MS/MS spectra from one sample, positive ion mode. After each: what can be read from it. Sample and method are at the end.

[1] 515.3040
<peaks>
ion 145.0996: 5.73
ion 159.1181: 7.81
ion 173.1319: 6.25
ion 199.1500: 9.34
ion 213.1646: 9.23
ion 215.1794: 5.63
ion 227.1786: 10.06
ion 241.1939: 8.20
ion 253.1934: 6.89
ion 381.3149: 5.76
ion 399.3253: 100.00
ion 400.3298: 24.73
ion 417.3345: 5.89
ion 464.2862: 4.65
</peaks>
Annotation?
Tentative composition C27H47O7S+. A better scan would help confirm this. Observed at 4.7 min.

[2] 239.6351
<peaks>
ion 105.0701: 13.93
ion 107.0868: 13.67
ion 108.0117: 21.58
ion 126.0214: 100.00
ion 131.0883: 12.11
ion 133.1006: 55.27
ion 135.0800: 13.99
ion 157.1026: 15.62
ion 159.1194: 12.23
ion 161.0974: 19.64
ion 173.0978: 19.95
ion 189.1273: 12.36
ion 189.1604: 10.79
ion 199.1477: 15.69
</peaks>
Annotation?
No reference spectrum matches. No confident formula. Observed at 4.8 min.

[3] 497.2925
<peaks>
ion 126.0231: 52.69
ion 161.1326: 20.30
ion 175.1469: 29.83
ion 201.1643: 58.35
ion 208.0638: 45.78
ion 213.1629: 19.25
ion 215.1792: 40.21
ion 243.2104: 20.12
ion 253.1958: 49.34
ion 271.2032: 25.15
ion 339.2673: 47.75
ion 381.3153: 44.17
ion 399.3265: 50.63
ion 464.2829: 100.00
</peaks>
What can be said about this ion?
Ion formula C27H45O6S+; adduct and structure open. Class: Steroids and steroid derivatives. A better scan would help confirm this. Observed at 4.6 min.

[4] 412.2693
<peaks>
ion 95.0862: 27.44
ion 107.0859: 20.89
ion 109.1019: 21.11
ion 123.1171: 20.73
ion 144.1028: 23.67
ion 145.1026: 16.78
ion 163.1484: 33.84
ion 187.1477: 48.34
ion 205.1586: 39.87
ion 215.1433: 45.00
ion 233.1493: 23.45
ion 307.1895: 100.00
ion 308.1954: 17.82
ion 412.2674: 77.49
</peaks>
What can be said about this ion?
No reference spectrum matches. Ranked ion formulas (unconfirmed): C22H38NO6+ (score 0.56, explains 57%). Fragments with one fitting formula: 163.1484 C12H19+, 123.1171 C9H15+, 107.0859 C8H11+. Observed at 4.2 min.

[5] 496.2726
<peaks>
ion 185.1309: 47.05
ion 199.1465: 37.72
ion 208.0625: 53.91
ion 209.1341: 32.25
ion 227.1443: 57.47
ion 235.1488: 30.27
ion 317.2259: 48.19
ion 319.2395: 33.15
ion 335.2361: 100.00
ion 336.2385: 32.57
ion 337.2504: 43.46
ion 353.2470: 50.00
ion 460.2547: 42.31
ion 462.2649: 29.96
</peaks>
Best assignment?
Ion formula C26H42NO6S+; adduct and structure open. Observed at 3.9 min.

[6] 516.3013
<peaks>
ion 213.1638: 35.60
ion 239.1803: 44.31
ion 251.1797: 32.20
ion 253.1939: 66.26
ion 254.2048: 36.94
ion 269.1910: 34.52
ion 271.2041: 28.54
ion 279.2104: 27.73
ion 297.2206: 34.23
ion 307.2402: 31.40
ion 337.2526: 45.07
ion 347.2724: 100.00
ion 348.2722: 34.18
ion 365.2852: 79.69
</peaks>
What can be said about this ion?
Tentative composition C22H46NO12+. This spectrum alone may not be enough to confirm it. Observed at 4.4 min.

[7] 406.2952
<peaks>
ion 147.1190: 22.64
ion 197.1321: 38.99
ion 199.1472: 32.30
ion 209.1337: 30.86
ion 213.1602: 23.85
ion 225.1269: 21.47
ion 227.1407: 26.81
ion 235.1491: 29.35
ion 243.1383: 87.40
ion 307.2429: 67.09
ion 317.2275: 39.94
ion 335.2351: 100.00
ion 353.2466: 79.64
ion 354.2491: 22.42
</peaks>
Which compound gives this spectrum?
Ion formula C24H40NO4+; adduct and structure open. A better scan would help confirm this. Observed at 4.2 min.

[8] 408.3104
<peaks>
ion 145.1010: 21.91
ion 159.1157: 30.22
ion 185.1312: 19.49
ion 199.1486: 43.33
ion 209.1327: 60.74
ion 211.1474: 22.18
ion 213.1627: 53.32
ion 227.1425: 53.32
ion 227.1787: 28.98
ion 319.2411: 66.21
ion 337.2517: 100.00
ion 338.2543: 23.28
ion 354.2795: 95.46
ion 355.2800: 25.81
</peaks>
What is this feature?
Likely formula C24H41NO4 ([M+H]+, ion C24H42NO4+). Class: Steroids and steroid derivatives. Observed at 4.5 min.
Possible structures for C24H41NO4 [M+H]+ (probability): CC(CCC(N)=O)C1CCC2C3C(O)CC4CC(O)CCC4(C)C3CC(O)C12C (0.45); CC(CCC(=O)O)C1CCC2C3C(O)CC4CC(N)CCC4(C)C3CC(O)C12C (0.05); something else (0.50)

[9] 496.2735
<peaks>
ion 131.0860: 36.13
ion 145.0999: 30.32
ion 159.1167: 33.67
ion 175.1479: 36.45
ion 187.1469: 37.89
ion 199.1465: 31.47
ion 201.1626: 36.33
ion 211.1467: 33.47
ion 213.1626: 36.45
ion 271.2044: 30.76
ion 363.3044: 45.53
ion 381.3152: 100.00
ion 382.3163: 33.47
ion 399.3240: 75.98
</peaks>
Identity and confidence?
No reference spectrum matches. No confident formula. Fragments with one fitting formula: 159.1167 C12H15+, 131.0860 C10H11+. Observed at 4.8 min.

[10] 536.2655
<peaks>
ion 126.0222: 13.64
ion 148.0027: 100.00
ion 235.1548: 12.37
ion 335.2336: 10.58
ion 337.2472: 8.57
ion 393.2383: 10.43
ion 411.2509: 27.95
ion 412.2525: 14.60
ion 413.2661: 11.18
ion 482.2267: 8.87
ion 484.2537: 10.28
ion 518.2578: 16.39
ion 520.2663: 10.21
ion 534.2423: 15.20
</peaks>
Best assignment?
Likely formula C26H43NO7S ([M+Na]+, ion C26H43NNaO7S+). Class: Steroids and steroid derivatives. Observed at 3.7 min.

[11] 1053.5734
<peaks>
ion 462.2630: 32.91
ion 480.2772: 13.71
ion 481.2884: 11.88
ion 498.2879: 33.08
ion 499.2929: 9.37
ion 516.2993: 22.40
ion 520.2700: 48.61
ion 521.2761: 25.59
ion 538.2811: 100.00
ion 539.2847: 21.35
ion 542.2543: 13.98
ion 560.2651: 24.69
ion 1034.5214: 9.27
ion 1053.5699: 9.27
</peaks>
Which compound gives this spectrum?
Ion formula C52H90N2NaO14S2+; adduct and structure open. Some main peaks are unassigned, so the spectrum may be mixed. Observed at 4.3 min.

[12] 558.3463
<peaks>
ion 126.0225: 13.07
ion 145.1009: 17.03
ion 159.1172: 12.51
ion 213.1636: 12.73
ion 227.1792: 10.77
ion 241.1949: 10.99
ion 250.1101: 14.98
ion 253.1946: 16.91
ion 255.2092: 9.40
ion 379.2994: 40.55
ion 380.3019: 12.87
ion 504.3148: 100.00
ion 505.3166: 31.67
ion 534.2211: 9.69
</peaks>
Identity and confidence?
[M+H]+ of C29H51NO7S; a weak lead is CC(CCCC(C)C1CCC2C3C(O)CC4CC(O)CCC4(C)C3CC(O)C12C)C(=O)NCCS(=O)(=O)O or something close to it. Class: Steroids and steroid derivatives. Observed at 4.8 min.
Possible structures for C29H51NO7S [M+H]+ (probability): CC(CCCC(C)C1CCC2C3C(O)CC4CC(O)CCC4(C)C3CC(O)C12C)C(=O)NCCS(=O)(=O)O (0.27); CC(CCCC(C)C1C(O)CC2C3C(O)CC4CC(O)CCC4(C)C3CCC21C)C(=O)NCCS(=O)(=O)O (in silico) (0.06); CC(CCCC(C)C1CCC2C3C(O)CC4CC(O)CC(O)C4(C)C3CCC12C)C(=O)NCCS(=O)(=O)O (0.05); something else (0.62)

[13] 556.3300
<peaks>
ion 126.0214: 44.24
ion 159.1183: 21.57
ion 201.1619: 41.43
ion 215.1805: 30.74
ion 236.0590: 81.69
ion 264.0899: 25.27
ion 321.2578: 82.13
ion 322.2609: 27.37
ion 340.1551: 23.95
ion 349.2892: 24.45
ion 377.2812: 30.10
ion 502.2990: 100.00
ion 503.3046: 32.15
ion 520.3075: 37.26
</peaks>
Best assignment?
Likely formula C29H49NO7S ([M+H]+, ion C29H50NO7S+). Class: Steroids and steroid derivatives. Observed at 4.9 min.
Possible structures for C29H49NO7S [M+H]+ (probability): CC(C(=O)CCC(C)C1CCC2C3C(O)CC4CC(O)CCC4(C)C3CCC12C)C(=O)NCCS(=O)(=O)O (in silico) (0.23); something else (0.77)

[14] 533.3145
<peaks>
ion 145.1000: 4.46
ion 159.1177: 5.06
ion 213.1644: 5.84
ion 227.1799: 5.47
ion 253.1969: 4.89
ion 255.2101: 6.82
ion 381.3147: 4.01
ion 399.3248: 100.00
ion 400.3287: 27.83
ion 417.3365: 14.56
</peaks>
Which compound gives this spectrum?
Ion formula C27H49O8S+; adduct and structure open. Some main peaks are unassigned, so the spectrum may be mixed. Observed at 4.7 min.

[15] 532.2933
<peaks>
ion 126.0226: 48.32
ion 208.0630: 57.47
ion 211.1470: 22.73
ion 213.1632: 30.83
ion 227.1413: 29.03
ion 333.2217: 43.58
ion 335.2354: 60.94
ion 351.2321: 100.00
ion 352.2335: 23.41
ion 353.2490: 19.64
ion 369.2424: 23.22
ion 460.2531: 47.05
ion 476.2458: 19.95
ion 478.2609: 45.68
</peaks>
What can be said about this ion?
Likely formula C26H45NO8S ([M+H]+, ion C26H46NO8S+). Class: Steroids and steroid derivatives. Observed at 3.8 min.
Possible structures for C26H45NO8S [M+H]+ (probability): CC(CCC(=O)NCCS(=O)(=O)O)C1CCC2(O)C3C(O)CC4CC(O)CC(O)C4(C)C3CCC12C (0.04); CC(CCC(=O)NCCS(=O)(=O)O)C1CCC2C3C(O)C(O)C4CC(O)CCC4(C)C3CC(O)C12C (in silico) (0.03); CC(CCC(=O)NCCS(=O)(=O)O)C1CCC2C3C(O)CC4CC(O)CC(O)C4(C)C3CC(O)C12C (in silico) (0.03); something else (0.90)

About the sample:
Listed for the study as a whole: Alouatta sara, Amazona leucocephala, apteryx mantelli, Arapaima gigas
MS platform: maXis
Extract: methanol (100%)
Method: positive ESI, C18, maXis qTOF
Order: suliformes
Material: gall bladder
Study: BileAcid - AnimalExtracts 88 positive
